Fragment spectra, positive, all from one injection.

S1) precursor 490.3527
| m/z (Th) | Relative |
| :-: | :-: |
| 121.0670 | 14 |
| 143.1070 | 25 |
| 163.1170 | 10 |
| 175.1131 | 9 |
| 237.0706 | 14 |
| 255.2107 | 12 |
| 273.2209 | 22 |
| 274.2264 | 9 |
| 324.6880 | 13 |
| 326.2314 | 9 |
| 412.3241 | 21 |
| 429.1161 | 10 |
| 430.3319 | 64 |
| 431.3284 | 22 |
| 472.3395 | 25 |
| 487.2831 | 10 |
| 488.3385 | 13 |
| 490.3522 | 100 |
Tentative composition C29H48NO5+. Retention 255 s.

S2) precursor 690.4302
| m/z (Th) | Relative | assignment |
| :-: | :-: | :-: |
| 89.0606 | 11 |  |
| 133.0866 | 16 |  |
| 201.1671 | 7 |  |
| 205.1097 | 6 |  |
| 205.1545 | 7 |  |
| 215.0788 | 6 |  |
| 215.1288 | 100 | C14H17NO+• |
| 242.0724 | 6 |  |
| 259.1526 | 20 | C13H23O5+ |
| 303.1766 | 11 |  |
| 317.7091 | 8 |  |
| 347.2102 | 10 |  |
| 413.2548 | 9 |  |
| 503.3094 | 7 |  |
| 513.1844 | 7 |  |
| 603.7679 | 8 |  |
| 688.3761 | 6 |  |
| 690.4304 | 52 | C31H64NO15+ precursor |
Tentative composition C31H64NO15+. This ion alone may not settle the call. Retention 238 s.

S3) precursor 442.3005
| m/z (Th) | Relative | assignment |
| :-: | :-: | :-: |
| 87.0447 | 5 | C4H7O2+ |
| 133.0872 | 11 |  |
| 143.1068 | 100 | C8H15O2+ |
| 144.1128 | 18 |  |
| 170.0872 | 7 |  |
| 173.1170 | 5 | C9H17O3+ |
| 220.1278 | 5 |  |
| 252.1329 | 4 |  |
| 262.0989 | 4 |  |
| 276.3250 | 4 |  |
| 347.1800 | 4 |  |
| 377.0193 | 4 |  |
| 425.2751 | 17 | C20H41O9+ loss of NH3 |
| 427.2760 | 4 |  |
| 440.2074 | 8 |  |
| 440.2532 | 9 |  |
| 440.7333 | 4 |  |
| 442.3051 | 10 | C20H44NO9+ precursor |
Tentative composition C20H44NO9+. This ion alone may not settle the call. Retention 253 s.

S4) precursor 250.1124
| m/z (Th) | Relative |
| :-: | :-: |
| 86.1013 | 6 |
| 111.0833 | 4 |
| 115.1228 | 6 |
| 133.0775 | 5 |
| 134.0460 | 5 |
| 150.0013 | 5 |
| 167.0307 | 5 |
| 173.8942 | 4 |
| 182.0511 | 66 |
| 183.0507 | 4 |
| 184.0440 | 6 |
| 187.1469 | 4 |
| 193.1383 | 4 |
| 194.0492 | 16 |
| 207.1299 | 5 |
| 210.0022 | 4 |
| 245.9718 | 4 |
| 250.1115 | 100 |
Tentative composition C11H16N5S+. This scan alone may not settle the call. Retention 243 s.

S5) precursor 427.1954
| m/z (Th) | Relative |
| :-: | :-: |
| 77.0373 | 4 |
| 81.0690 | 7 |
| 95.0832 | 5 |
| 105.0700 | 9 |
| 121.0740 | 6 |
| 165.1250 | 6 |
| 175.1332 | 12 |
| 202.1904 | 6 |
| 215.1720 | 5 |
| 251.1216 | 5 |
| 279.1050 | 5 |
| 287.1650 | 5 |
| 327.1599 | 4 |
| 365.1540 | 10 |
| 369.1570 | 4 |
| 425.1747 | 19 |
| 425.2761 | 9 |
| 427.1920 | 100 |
By mass alone: 105.0700 C8H9+, 81.0690 C6H9+. No confident formula. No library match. Retention 248 s.

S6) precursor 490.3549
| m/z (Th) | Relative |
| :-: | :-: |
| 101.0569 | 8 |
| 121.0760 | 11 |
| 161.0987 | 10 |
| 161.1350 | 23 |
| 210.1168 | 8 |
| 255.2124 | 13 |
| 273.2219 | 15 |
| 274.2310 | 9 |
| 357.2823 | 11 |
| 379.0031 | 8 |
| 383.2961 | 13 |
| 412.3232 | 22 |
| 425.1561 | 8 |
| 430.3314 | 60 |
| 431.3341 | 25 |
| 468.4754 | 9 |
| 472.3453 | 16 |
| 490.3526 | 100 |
Ion formula C29H48NO5+; adduct and structure open. This scan alone may not settle the call. Retention 253 s.

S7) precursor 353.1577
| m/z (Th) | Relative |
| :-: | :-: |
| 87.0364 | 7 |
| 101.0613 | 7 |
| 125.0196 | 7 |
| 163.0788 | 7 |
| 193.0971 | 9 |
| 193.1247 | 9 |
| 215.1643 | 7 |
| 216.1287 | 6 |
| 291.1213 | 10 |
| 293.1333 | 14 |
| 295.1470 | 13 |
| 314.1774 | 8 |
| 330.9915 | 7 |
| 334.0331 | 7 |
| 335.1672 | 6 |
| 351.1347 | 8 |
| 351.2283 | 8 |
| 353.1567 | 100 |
Tentative composition C16H26NaO7+. This scan alone may not settle the call. Retention 238 s.

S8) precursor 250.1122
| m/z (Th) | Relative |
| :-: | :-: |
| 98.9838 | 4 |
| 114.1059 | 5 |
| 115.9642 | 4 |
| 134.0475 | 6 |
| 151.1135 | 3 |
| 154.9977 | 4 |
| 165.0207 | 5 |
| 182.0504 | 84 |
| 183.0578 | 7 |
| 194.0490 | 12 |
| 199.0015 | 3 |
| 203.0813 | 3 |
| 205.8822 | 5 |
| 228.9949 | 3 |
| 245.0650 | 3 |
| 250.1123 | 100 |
Tentative composition C11H16N5S+. This scan alone may not settle the call. Retention 242 s.

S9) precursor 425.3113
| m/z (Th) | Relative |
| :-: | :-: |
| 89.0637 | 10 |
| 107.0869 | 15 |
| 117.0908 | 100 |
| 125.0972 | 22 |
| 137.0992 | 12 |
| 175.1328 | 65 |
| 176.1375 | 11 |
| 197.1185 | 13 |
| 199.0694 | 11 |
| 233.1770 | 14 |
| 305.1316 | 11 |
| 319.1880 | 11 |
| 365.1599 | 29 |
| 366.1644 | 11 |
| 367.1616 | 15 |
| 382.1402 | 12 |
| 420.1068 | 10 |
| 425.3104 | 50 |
[M+H]+ of C21H44O8; best candidate, uncertain: PPG (7), CC(O)COC(C)COC(C)COC(C)COC(C)COC(C)COC(C)CO. Retention 243 s.

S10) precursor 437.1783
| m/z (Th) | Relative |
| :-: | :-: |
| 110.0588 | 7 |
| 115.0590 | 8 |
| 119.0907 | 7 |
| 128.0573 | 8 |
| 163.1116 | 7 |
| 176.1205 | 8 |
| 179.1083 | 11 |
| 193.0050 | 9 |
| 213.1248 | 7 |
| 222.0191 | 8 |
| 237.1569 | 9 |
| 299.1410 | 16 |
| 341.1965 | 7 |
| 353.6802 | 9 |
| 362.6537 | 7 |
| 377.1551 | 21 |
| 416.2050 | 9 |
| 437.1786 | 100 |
Tentative composition C20H30NaO9+. This scan alone may not settle the call. Retention 251 s.

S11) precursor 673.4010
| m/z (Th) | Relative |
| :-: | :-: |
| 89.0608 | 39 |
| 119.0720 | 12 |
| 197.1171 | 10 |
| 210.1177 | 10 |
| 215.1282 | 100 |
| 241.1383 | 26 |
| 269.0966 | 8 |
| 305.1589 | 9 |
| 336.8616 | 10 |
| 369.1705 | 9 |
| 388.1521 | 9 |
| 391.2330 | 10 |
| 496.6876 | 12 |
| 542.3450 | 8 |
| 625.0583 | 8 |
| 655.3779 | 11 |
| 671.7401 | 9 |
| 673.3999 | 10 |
Tentative composition C31H61O15+. This scan alone may not settle the call. Retention 239 s.

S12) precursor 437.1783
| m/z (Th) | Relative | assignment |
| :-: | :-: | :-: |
| 119.0832 | 1 |  |
| 120.0877 | 2 |  |
| 121.0651 | 1 | C8H9O+ |
| 133.1029 | 3 |  |
| 175.1117 | 6 | C12H15O+ |
| 229.1597 | 1 | C16H21O+ |
| 235.1333 | 12 | C14H19O3+ |
| 236.1348 | 3 |  |
| 237.1382 | 1 |  |
| 265.1930 | 2 |  |
| 317.1342 | 3 | C16H22NaO5+ |
| 318.1446 | 2 |  |
| 377.1581 | 21 |  |
| 378.1582 | 3 |  |
| 399.2826 | 2 |  |
| 401.3018 | 2 |  |
| 435.3205 | 2 |  |
| 437.1776 | 100 | C20H30NaO9+ precursor |
Tentative composition C20H30NaO9+. Retention 254 s.

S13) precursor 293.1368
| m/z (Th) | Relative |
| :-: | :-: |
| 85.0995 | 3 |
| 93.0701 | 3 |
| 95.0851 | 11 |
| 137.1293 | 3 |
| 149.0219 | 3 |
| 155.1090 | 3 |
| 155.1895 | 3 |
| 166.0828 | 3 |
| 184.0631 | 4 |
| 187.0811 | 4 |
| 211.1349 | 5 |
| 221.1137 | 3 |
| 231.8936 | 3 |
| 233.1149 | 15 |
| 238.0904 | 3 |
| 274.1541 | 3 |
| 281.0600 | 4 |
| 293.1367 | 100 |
Tentative composition C14H22NaO5+. This scan alone may not settle the call. Retention 252 s.

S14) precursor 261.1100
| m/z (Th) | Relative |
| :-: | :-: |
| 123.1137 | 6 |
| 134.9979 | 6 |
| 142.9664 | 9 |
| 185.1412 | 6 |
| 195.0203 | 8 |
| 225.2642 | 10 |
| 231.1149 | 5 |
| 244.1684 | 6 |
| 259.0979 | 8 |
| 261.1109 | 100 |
Tentative composition C13H18NaO4+. This ion alone may not settle the call. Retention 248 s.

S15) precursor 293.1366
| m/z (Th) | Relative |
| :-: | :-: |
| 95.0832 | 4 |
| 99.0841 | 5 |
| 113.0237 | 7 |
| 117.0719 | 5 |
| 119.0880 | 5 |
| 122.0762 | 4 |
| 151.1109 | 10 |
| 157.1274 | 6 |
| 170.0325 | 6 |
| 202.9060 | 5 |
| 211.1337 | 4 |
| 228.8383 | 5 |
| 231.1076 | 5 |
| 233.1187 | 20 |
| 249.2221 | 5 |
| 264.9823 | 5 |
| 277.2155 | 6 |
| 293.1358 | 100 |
Tentative composition C14H22NaO5+. This scan alone may not settle the call. Retention 250 s.

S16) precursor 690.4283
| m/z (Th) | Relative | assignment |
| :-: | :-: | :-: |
| 80.0527 | 6 |  |
| 89.0580 | 6 |  |
| 125.1005 | 9 |  |
| 133.0851 | 12 |  |
| 197.1149 | 6 |  |
| 215.1277 | 100 | C11H19O4+ |
| 241.1423 | 10 | C13H21O4+ |
| 257.1367 | 7 | C13H21O5+ |
| 259.1545 | 11 | C13H23O5+ |
| 260.1620 | 8 |  |
| 287.6944 | 6 |  |
| 295.1519 | 6 | C16H23O5+ |
| 303.2023 | 7 |  |
| 347.2016 | 17 | C24H27O2+ |
| 383.0154 | 6 |  |
| 655.4003 | 12 |  |
| 673.3926 | 6 |  |
| 688.9178 | 6 |  |
Tentative composition C31H64NO15+. This ion alone may not settle the call. Retention 237 s.

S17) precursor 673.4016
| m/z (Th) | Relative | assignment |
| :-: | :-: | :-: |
| 89.0622 | 15 |  |
| 115.0765 | 12 |  |
| 133.0869 | 25 |  |
| 215.1285 | 100 | C11H19O4+ |
| 216.1363 | 15 |  |
| 221.1393 | 8 | C10H21O5+ |
| 254.1383 | 8 |  |
| 259.1605 | 19 |  |
| 295.1424 | 14 |  |
| 304.1830 | 9 |  |
| 329.1866 | 10 |  |
| 347.2036 | 9 | C17H31O7+ |
| 348.2051 | 13 |  |
| 470.7827 | 9 |  |
| 480.2995 | 7 |  |
| 562.3119 | 8 |  |
| 655.3915 | 23 | C31H59O14+ loss of H2O |
| 656.3974 | 13 |  |
Tentative composition C31H61O15+. This scan alone may not settle the call. Retention 237 s.

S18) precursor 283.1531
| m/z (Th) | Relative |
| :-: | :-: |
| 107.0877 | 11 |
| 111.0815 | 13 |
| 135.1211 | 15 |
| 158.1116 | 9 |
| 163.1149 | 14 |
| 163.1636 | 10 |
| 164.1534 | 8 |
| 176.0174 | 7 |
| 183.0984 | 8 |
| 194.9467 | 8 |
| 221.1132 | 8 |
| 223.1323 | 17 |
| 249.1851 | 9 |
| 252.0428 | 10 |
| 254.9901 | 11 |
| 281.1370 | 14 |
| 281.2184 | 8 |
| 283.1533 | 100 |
Tentative composition C15H23O5+. Retention 245 s.

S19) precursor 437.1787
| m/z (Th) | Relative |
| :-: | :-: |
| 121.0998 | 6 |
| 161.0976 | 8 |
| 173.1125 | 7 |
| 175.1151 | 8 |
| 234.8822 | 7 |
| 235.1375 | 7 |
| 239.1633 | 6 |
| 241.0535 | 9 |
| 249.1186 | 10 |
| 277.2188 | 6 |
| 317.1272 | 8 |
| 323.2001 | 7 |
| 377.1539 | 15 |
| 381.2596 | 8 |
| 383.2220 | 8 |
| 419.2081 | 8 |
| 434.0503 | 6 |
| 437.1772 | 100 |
Tentative composition C20H30NaO9+. This scan alone may not settle the call. Retention 250 s.

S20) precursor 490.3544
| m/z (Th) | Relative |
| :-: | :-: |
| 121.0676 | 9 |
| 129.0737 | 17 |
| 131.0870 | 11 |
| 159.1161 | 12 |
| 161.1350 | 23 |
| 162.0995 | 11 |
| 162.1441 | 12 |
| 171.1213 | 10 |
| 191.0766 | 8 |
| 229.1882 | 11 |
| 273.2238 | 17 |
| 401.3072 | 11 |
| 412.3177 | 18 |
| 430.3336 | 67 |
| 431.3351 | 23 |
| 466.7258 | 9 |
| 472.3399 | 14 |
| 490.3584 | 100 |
Losses from the precursor: C2H4O2 to 430.3336. By mass alone: 159.1161 C12H15+. No confident formula. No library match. Retention 254 s.

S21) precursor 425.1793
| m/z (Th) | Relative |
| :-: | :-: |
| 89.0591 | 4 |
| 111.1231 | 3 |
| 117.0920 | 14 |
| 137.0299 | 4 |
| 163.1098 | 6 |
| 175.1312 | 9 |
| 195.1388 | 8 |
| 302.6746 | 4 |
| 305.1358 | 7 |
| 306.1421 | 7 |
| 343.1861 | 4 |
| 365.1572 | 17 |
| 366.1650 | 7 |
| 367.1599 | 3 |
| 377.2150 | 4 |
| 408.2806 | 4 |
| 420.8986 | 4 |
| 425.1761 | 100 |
Losses from the precursor: C2H4O2 to 365.1572. By mass alone: 89.0591 C4H9O2+. Possible markers: 89.0591 (polyethylene glycol unit). No confident formula. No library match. Retention 246 s.

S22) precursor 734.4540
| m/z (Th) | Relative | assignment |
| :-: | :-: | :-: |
| 89.0606 | 21 |  |
| 117.0916 | 7 | C6H13O2+ |
| 215.1295 | 100 | C14H17NO+• |
| 216.1347 | 7 |  |
| 259.1545 | 8 | C13H23O5+ |
| 303.1801 | 18 | C15H27O6+ |
| 345.1798 | 5 |  |
| 347.1712 | 5 |  |
| 347.2107 | 7 |  |
| 348.2085 | 5 |  |
| 360.1740 | 6 | C27H22N+ |
| 373.2125 | 6 |  |
| 434.1358 | 5 |  |
| 624.6611 | 6 |  |
| 717.4296 | 5 | C33H65O16+ loss of NH3 |
| 729.9868 | 5 |  |
| 732.3777 | 6 |  |
| 734.4559 | 44 | C33H68NO16+ precursor |
Ion formula C33H68NO16+; adduct and structure open. This scan alone may not settle the call. Retention 239 s.

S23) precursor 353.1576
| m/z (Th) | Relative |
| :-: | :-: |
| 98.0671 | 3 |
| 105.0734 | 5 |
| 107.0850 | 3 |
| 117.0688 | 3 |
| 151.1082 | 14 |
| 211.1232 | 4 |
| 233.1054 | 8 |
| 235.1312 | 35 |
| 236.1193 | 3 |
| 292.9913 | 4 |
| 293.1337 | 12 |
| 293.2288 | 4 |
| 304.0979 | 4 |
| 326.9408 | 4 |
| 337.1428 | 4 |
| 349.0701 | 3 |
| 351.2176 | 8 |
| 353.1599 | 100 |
By mass alone: 107.0850 C8H11+. No confident formula. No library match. Retention 255 s.

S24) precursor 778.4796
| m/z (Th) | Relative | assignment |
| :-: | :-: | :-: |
| 125.0997 | 9 |  |
| 133.0865 | 30 |  |
| 177.1139 | 15 | C11H15NO+• |
| 189.1139 | 8 |  |
| 197.1193 | 14 | C14H15N+• |
| 215.1285 | 100 | C11H19O4+ |
| 216.1313 | 13 |  |
| 259.1534 | 17 | C13H23O5+ |
| 303.1803 | 8 | C15H27O6+ |
| 347.2054 | 12 | C17H31O7+ |
| 391.2301 | 8 | C19H35O8+ |
| 392.2453 | 8 |  |
| 591.3258 | 8 |  |
| 609.2669 | 11 |  |
| 744.4413 | 10 |  |
| 776.2915 | 8 |  |
| 776.3866 | 8 |  |
| 778.4790 | 97 | C35H72NO17+ precursor |
Ion C35H72NO17+, likely [M+NH4]+ of C35H68O17; structure open. This scan alone may not settle the call. Retention 242 s.
Chance of each structure for C35H68O17 [M+NH4]+: O=C(O)CCCCCCCC(=O)OCCOCCOCCOCCOCCOCCOCCOCCOCCOCCOCCOCCOCCO (in silico) (16%); other (84%)

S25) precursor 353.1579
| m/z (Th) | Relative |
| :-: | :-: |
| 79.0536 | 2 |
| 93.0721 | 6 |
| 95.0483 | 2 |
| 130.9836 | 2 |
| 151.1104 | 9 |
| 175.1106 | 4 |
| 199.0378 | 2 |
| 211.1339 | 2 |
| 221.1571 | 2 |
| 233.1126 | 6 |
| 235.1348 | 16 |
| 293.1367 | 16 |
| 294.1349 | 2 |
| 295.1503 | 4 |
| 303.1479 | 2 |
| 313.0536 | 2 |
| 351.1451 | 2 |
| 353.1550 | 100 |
Ion formula C16H26NaO7+; adduct and structure open. This scan alone may not settle the call. Retention 254 s.

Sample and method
Species: Homo sapiens
Mass spectrometer: maXis
Preparation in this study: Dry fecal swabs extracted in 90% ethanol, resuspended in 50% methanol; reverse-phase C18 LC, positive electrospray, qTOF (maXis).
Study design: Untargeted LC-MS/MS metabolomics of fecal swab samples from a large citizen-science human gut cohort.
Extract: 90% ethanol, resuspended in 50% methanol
Material: feces
Clinical group: unhealthy (not otherwise specified)
Study: AmericanGut3K dataset
Accession: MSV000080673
